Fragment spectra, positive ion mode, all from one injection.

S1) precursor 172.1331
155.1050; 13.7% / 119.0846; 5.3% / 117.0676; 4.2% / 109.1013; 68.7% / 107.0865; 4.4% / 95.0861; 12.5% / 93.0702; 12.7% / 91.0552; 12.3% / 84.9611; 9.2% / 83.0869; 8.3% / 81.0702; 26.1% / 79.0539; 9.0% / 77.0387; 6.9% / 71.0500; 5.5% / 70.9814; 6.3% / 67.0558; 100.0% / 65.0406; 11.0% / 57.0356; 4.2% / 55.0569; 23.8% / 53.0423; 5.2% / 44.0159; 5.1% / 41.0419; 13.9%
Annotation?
Assigned ions: 109.1013 C8H13+, 93.0702 C7H9+, 81.0702 C6H9+. Composition C9H18NO2+; not identified further. Much of the strong signal is not assigned to this ion. It comes off at 2.7 min.

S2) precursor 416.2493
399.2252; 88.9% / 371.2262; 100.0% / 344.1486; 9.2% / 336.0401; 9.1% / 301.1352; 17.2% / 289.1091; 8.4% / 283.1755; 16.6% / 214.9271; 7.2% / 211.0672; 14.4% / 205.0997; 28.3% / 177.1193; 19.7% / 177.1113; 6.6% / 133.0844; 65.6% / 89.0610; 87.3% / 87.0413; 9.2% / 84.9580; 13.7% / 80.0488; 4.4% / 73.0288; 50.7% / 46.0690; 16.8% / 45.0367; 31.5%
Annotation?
Ion C17H38NO10+, likely [M+NH4]+ of C17H34O10; structure open. Estimated probability 0.87. It comes off at 2.5 min.
Possible structures for C17H34O10 [M+NH4]+ (probability): 0.20 O=COCCOCCOCCOCCOCCOCCOCCOCCO (in silico); 0.04 O=C(O)CCOCCOCCOCCOCCOCCOCCOCCO; 0.76 other

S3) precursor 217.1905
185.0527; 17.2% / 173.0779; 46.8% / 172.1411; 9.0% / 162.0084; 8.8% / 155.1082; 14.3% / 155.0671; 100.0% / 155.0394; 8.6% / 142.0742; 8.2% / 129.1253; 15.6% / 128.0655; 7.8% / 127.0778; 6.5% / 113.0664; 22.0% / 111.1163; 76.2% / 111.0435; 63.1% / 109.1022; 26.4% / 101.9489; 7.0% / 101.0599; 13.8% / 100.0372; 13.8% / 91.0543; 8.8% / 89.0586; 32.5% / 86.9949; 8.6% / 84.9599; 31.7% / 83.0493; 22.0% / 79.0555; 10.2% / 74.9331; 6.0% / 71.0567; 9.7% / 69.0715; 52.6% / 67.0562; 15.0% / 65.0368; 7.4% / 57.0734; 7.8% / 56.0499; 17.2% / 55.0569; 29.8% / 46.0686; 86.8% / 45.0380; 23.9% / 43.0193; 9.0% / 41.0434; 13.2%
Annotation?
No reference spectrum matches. Formula: undetermined. Small ions: 111.1163 C8H15+, 89.0586 C4H9O2+, 56.0499 C3H6N+. It comes off at 2.7 min.

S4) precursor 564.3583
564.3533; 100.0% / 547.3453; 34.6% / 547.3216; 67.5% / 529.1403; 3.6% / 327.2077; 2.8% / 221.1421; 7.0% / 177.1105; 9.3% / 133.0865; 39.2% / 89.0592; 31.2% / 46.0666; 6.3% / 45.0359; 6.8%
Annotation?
Peaks explained: 133.0865 C6H13O3+, 89.0592 C4H9O2+. Ion formula probably C24H54NO13+. It comes off at 2.4 min.

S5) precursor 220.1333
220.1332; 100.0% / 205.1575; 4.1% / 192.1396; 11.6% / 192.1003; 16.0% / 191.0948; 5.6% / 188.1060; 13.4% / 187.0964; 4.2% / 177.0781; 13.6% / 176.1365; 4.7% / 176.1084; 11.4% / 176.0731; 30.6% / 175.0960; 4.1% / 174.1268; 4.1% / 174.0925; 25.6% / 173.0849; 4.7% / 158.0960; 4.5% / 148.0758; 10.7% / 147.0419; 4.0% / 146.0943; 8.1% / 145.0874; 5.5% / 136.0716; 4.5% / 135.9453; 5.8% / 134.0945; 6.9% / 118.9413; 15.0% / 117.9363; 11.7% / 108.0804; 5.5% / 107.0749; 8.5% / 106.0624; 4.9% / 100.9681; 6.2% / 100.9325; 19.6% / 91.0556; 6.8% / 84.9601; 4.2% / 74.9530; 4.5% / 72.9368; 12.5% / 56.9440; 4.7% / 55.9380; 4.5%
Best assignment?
Main product ions: 192.1003 C11H14NO2+, 188.1060 C12H14NO+, 174.0925 C11H12NO+. Ion C13H18NO2+, likely [M+H]+ of C13H17NO2; structure open. It comes off at 2.5 min.

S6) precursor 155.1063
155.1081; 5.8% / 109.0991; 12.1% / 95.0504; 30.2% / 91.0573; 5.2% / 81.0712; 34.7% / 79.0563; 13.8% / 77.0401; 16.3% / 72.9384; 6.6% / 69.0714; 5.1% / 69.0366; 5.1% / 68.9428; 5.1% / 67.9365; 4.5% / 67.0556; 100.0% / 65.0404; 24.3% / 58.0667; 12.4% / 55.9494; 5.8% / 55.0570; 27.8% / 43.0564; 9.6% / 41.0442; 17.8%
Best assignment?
Ion C9H15O2+, likely [M+H]+ of C9H14O2; structure open. A better scan would help confirm this. Estimated probability 0.91. It comes off at 2.7 min.

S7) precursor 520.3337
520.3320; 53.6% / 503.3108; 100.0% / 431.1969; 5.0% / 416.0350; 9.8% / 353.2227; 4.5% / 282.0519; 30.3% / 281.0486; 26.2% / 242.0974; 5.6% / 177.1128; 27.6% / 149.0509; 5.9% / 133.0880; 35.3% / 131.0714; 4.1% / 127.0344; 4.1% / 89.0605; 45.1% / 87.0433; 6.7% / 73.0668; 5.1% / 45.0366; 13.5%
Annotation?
Composition C22H50NO12+; not identified further. It comes off at 2.5 min.

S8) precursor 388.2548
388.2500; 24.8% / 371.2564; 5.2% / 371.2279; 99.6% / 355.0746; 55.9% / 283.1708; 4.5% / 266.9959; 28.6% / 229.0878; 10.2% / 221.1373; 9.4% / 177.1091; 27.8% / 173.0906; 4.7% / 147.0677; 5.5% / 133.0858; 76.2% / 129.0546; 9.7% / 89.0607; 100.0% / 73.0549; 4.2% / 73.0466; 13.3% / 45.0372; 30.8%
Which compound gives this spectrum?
[M+NH4]+ of C16H34O9, probably Octaethylene glycol, OCCOCCOCCOCCOCCOCCOCCOCCO. A better scan would help confirm this. Estimated probability 0.75. It comes off at 2.3 min.
Possible structures for C16H34O9 [M+NH4]+ (probability): 0.75 Octaethylene glycol, OCCOCCOCCOCCOCCOCCOCCOCCO; 0.25 other

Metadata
Source given for the study: unidentified soil organisms
MS platform: TripleTOF 5600
Run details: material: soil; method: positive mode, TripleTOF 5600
Data set: Nitrogen deposition soil samples
Tags: untargeted soil metabolomics
